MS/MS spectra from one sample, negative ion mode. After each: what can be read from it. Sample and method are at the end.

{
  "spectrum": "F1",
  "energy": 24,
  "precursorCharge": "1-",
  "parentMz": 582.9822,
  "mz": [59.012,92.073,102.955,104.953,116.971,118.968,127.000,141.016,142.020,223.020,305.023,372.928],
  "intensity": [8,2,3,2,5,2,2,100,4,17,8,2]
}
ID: Probably not a sample metabolite as such: salt cluster ion, C12H21O16PNa4K-. (p = 0.52). Retention 69 s.

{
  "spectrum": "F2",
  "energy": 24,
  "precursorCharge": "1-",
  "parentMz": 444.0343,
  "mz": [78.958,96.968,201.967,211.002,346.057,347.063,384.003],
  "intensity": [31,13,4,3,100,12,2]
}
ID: Likely formula C10H17N5O11P2 ([M-H]-, ion C10H16N5O11P2-). (p = 0.71). Retention 58 s.
Fragment ions: 346.057: C10H13N5O7P-
Structure candidates for C10H17N5O11P2 [M-H]-, most likely first: 0.12 Nc1ncnc2c1NC(O)N2C1OC(COP(=O)(O)OP(=O)(O)O)C(O)C1O | 0.09 NC1=NC(OP(=O)(O)O)c2ncn(C3OC(COP(=O)(O)O)C(O)C3O)c2N1 (in silico) | 0.08 N=C1Nc2c(ncn2C2OC(COP(=O)(O)OP(=O)(O)O)C(O)C2O)C(O)N1 | 0.71 other

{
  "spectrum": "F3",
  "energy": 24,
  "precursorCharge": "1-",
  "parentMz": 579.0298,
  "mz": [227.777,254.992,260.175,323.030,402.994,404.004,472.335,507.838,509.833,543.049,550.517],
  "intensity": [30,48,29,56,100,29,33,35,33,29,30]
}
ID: Tentatively Uridine 5'-diphosphoglucuronic acid, O=C(O)C1OC(OP(=O)(O)OP(=O)(O)OCC2OC(n3ccc(=O)[nH]c3=O)C(O)C2O)C(O)C(O)C1O or a related isomer (C15H22N2O18P2, [M-H]-). Likely class: Pyrimidine nucleotides. (p = 0.64). Retention 51 s.
Fragment ions: 404.004: C13H11NO12P- | 323.030: C9H12N2O9P- | 254.992: C6H8O9P-
Structure candidates for C15H22N2O18P2 [M-H]-, most likely first: 0.64 Uridine 5'-diphosphoglucuronic acid, O=C(O)C1OC(OP(=O)(O)OP(=O)(O)OCC2OC(n3ccc(=O)[nH]c3=O)C(O)C2O)C(O)C(O)C1O | 0.04 O=C(O)C1OC(O)C(OP(=O)(O)OP(=O)(O)OCC2OC(n3ccc(=O)[nH]c3=O)C(O)C2O)C(O)C1O | 0.32 other

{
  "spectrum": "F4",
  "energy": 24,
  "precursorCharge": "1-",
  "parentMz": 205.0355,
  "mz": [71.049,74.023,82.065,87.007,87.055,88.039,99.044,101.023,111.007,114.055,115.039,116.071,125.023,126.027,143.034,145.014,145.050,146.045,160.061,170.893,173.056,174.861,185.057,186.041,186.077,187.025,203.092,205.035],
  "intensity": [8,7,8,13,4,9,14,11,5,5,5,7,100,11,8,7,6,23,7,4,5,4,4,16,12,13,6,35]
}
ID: Tentative composition C7H9O7-. This spectrum alone may not be enough to confirm it. Retention 60 s.

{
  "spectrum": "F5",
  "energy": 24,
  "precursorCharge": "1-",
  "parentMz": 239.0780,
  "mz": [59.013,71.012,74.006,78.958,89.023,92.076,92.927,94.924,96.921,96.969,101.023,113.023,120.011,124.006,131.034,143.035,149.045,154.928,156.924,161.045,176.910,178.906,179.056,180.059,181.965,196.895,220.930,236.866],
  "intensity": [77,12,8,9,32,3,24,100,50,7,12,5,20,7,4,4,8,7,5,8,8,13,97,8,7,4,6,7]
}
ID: Tentative composition C8H15O8-. Retention 62 s.

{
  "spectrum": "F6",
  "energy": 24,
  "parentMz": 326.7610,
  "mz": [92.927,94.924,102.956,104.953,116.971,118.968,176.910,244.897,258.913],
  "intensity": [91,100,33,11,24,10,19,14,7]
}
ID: Likely inorganic or metal-containing ion. (p = 0.80) The spectrum may be mixed. Retention 65 s.

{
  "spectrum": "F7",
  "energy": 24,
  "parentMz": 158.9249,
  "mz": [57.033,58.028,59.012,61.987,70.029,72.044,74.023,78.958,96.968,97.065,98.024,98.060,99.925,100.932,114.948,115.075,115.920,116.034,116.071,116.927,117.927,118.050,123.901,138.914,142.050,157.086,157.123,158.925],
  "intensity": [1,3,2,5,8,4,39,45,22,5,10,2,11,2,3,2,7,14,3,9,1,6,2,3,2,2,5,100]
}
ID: The ion at 78.958 would be the monomer if this is a proton-bound dimer. Losses from the precursor: HNCO to 115.920, HPO3 to 78.958. Retention 62 s.

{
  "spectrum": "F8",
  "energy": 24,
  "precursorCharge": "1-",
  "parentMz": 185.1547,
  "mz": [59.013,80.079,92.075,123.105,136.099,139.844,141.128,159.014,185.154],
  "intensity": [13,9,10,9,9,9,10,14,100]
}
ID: Ion formula C11H21O2-; adduct and structure open. This scan alone may not settle the call. The spectrum may be mixed. Retention 25 s.

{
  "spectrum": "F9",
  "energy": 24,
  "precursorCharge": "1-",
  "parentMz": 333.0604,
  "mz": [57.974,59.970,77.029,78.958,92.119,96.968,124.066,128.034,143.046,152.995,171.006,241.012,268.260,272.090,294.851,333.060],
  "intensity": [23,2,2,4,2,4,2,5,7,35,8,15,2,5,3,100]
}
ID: Losses from the precursor: C6H10O5 to 171.006, C6H12O6 to 152.995. Retention 59 s.

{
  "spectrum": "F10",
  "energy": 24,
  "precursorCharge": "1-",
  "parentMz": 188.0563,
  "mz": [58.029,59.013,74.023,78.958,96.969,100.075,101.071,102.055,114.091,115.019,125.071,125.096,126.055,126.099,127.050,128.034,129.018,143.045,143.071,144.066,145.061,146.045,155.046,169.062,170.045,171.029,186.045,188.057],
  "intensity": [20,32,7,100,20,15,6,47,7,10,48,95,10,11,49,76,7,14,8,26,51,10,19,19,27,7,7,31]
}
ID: Losses from the precursor: H2O to 170.045, C2H4O2 to 128.034, C3H2O3 to 102.055, C5H7NO3 to 59.013. Retention 60 s.

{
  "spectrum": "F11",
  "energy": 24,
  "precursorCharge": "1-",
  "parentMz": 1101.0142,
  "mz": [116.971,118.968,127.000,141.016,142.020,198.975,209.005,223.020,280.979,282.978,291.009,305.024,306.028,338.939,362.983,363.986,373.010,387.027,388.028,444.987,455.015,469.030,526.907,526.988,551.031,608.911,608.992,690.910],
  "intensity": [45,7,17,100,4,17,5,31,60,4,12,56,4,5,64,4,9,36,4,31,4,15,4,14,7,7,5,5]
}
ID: Probably not a sample metabolite as such: salt cluster ion, C26H39O26ClNa13-. (p = 0.73). Retention 67 s.

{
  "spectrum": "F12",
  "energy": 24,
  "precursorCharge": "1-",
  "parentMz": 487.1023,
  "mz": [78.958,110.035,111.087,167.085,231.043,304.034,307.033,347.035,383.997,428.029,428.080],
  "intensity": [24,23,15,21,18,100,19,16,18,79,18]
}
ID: Tentatively Citicoline, C[N+](C)(C)CCOP(=O)(O)OP(=O)([O-])OCC1OC(n2ccc(N)nc2=O)C(O)C1O (C14H26N4O11P2, [M-H]-). Likely class: Pyrimidine nucleotides. (p = 0.55). Retention 56 s.
Fragment ions: 307.033: C11H7N4O7- | 304.034: C13H8N2O7-• | 167.085: C6H16O3P- | 110.035: C4H4N3O-
Structure candidates for C14H26N4O11P2 [M-H]-, most likely first: 0.55 Citicoline, C[N+](C)(C)CCOP(=O)(O)OP(=O)([O-])OCC1OC(n2ccc(N)nc2=O)C(O)C1O | 0.45 other

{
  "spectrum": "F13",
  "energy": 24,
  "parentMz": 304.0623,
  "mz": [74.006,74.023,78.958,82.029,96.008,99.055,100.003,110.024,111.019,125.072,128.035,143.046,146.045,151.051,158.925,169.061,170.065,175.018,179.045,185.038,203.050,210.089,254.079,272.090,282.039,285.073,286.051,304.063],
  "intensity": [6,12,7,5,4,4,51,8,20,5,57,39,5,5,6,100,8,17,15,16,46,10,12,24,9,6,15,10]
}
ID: Losses from the precursor: H2O to 286.051, C5H7NO3 to 175.018. Retention 54 s.

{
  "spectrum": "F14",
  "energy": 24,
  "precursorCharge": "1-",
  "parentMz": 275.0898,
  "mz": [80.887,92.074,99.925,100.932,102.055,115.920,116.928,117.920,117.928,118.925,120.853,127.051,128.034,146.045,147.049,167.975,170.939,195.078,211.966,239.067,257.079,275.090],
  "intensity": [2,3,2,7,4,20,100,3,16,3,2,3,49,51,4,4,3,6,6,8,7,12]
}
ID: Ion formula C10H15N2O7-; adduct and structure open. This scan alone may not settle the call. Some main peaks are unassigned, so the spectrum may be mixed. Retention 53 s.

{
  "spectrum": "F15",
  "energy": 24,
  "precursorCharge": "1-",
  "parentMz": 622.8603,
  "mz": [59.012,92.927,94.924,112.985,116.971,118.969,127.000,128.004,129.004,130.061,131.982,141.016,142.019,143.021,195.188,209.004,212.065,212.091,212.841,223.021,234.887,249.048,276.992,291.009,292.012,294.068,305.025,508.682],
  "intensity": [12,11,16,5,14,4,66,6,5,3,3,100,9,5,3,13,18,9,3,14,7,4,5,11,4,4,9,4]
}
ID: Likely inorganic or metal-containing ion. This scan alone may not settle the call. (p = 0.78). Retention 66 s.

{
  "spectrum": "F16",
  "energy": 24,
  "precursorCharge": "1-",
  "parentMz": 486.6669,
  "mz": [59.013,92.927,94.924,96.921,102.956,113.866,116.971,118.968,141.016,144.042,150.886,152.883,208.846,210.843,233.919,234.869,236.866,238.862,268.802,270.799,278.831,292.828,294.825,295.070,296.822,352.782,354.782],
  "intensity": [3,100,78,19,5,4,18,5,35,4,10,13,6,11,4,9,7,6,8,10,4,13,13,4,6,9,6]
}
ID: Likely inorganic or metal-containing ion. (p = 0.80). Retention 64 s.

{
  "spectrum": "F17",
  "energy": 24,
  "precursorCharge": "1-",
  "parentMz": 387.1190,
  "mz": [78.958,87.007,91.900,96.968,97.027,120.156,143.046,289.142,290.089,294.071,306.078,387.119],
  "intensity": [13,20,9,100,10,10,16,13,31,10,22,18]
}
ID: Tentative composition C12H24N2O10P-. This spectrum alone may not be enough to confirm it. Retention 61 s.

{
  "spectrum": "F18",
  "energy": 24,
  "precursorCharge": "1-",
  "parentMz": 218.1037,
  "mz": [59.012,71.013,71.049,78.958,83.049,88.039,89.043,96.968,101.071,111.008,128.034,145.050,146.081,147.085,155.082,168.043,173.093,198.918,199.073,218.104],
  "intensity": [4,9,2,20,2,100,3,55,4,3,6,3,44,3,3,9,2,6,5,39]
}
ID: Likely formula C9H17NO5 ([M-H]-, ion C9H16NO5-). Retention 60 s.

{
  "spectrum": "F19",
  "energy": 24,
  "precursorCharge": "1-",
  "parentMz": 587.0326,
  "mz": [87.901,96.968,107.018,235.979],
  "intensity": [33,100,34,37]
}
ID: Ion formula C15H22N2NaO17P2-; adduct and structure open. Another ion of the same compound would help confirm this. Retention 57 s.

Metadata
Organism or sample type: Homo sapiens
Mass spectrometer: Thermo Q Exactive Orbitrap
Genotype: IFITM3 overexpression
Strain: THP1
Material: cultured cells
This injection: group: THP1 Oe-IFITM3; chromatography: Reversed phase; ACQUITY UPLC HSS T3 (150 x 2.1mm,1.8um)
Study: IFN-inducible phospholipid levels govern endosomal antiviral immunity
